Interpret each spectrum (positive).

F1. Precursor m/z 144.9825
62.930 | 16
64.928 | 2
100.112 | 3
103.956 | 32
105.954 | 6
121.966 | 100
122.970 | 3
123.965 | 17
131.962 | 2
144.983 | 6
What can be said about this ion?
Likely inorganic or metal-containing ion. RT 358 s.

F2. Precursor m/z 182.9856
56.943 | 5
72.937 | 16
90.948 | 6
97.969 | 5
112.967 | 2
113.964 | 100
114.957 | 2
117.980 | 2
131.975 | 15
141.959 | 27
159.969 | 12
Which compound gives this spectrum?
Likely inorganic or metal-containing ion. RT 362 s.

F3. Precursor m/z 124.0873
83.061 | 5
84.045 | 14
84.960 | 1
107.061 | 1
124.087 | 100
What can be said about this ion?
Best ion formula, uncertain: C6H10N3+. RT 368 s.

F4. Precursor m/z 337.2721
55.055 | 13 C4H7+
57.070 | 15 C4H9+
64.978 | 41
67.055 | 47 C5H7+
69.070 | 26 C5H9+
79.054 | 19 C6H7+
81.070 | 54 C6H9+
83.086 | 20 C6H11+
85.029 | 16 C4H5O2+
91.054 | 11 C7H7+
93.070 | 13 C7H9+
95.049 | 10 C6H7O+
95.086 | 56 C7H11+
97.101 | 11 C7H13+
107.086 | 23 C8H11+
109.102 | 31 C8H13+
113.060 | 31 C6H9O2+
119.086 | 16 C9H11+
121.102 | 42 C9H13+
131.086 | 10
133.102 | 17 C10H13+
135.117 | 23 C10H15+
147.117 | 13 C11H15+ (C8H23NaO3 lost)
161.133 | 10 C12H17+ (C7H21NaO3 lost)
268.300 | 52
296.151 | 44
321.279 | 12
337.272 | 100 C19H38NaO3+ precursor
Which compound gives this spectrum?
Best ion formula, uncertain: C19H38NaO3+. A better scan would help confirm this. RT 368 s.

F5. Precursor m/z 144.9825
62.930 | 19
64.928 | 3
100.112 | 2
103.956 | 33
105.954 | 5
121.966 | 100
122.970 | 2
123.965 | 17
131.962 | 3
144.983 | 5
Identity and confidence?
Likely inorganic or metal-containing ion. RT 369 s.

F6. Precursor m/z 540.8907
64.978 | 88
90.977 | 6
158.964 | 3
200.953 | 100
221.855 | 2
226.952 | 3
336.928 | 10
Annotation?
Likely inorganic or metal-containing ion. RT 369 s.

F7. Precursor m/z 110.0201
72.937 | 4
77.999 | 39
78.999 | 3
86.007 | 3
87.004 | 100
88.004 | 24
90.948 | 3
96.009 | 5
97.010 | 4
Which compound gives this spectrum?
Likely magnesium adduct ion: MgC2H4N3O+. A better scan would help confirm this. RT 370 s.

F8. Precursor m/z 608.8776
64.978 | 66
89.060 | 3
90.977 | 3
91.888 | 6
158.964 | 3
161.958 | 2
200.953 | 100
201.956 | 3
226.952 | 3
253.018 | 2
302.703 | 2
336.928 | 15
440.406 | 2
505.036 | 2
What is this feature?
Likely inorganic or metal-containing ion. RT 374 s.

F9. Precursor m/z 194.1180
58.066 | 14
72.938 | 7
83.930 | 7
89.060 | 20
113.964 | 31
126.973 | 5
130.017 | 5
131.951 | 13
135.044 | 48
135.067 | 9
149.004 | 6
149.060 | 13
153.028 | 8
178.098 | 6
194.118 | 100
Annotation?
Best ion formula, uncertain: C11H16NO2+. RT 377 s.

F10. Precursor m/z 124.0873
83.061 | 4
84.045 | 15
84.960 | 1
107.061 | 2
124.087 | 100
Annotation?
Likely formula C6H9N3 ([M+H]+, ion C6H10N3+). RT 379 s.

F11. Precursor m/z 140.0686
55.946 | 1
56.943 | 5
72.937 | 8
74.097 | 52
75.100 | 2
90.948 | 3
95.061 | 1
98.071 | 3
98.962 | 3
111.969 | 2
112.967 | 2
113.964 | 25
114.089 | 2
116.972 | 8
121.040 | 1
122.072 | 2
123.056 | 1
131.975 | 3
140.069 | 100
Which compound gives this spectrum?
By mass alone: 98.071 C4H8N3+. RT 379 s.

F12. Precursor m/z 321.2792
55.055 | 5 C4H7+
67.055 | 18 C5H7+
69.034 | 4 C4H5O+
69.070 | 8 C5H9+
79.054 | 5 C6H7+
81.034 | 4
81.070 | 19 C6H9+
83.086 | 9 C6H11+
87.044 | 19 C4H7O2+
93.070 | 6 C7H9+
95.049 | 20 C6H7O+
95.086 | 19 C7H11+
107.086 | 5 C8H11+
109.101 | 10 C8H13+
113.060 | 100 C6H9O2+
114.063 | 8
119.086 | 5 C9H11+
121.101 | 13 C9H13+
123.117 | 5 C9H15+ (C12H22O2 lost)
133.101 | 7 C10H13+ (C11H24O2 lost)
135.117 | 9 C10H15+ (C11H22O2 lost)
225.185 | 4 C14H25O2+ (C7H12 lost)
239.201 | 8 C15H27O2+ (C6H10 lost)
247.242 | 4
281.051 | 5
299.062 | 16
300.063 | 4
321.279 | 13 C21H37O2+ precursor
Best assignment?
Likely formula C21H36O2 ([M+H]+, ion C21H37O2+). RT 382 s.

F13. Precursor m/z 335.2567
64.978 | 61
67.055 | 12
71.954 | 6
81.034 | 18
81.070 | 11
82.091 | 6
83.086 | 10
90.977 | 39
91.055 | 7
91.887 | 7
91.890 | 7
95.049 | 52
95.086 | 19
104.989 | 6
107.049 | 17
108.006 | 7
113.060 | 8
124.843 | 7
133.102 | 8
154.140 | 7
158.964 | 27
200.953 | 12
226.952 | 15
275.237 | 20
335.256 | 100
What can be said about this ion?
Best ion formula, uncertain: C19H36NaO3+. A better scan would help confirm this. RT 384 s.

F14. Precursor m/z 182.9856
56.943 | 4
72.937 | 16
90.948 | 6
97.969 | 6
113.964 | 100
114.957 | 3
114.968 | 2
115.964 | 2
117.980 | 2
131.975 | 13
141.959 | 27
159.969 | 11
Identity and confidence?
Likely inorganic or metal-containing ion. RT 385 s.

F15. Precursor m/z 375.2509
70.990 | 2
90.977 | 6
91.887 | 4
95.086 | 2 C7H11+
113.060 | 5 C6H9O2+
125.021 | 18 C4H6NaO3+
136.828 | 2
155.921 | 2
375.251 | 100 C21H36NaO4+ precursor
Annotation?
Best ion formula, uncertain: C21H36NaO4+. RT 386 s.

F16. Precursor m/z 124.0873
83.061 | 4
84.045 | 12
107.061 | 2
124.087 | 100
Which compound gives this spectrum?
Composition C6H10N3+; not identified further. RT 389 s.

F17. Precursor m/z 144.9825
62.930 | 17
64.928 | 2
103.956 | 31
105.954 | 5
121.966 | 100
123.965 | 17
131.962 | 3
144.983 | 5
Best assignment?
Likely inorganic or metal-containing ion. RT 390 s.

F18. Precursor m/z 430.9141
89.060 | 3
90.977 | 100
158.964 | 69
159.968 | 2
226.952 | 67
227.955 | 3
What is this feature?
Likely salt cluster ion: C6H6O12Na7+. RT 392 s.

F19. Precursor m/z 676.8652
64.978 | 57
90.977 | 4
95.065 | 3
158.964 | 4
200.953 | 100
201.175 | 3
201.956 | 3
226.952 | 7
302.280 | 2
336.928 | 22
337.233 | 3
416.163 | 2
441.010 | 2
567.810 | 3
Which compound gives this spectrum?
Likely inorganic or metal-containing ion. RT 393 s.

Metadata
Species: Homo sapiens
MS platform: Q Exactive
Preparation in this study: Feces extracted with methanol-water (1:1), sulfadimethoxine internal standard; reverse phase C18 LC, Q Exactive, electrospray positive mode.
Sample metadata: treatment: omnivore diet; material: feces; material form: aqueous; extract: methanol-water (1:1); method: Q Exactive, C18 reverse phase, positive mode
Title: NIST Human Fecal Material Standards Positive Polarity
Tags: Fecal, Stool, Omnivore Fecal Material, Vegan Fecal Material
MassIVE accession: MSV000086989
